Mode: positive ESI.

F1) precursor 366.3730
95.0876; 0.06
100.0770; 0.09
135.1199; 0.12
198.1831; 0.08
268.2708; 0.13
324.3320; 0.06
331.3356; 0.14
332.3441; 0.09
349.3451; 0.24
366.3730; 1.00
The ion is C24H48NO+. Elutes at 11.1 min.

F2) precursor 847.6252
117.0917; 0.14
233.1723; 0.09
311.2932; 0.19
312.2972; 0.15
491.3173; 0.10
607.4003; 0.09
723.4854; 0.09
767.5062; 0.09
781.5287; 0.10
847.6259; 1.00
Low-mass fragments fit 117.0917 C6H13O2+. Elutes at 11.1 min.

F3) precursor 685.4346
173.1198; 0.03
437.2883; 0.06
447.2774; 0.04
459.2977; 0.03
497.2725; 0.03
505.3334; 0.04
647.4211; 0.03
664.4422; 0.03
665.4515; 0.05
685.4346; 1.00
The ion is C42H63NaO4P+. Another ion of the same compound would help confirm this. Elutes at 11.2 min.

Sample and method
Organism or sample type: Cyanobacteria
MS platform: maXis
Study: Cyanobacteria Plate 32 33 34
MassIVE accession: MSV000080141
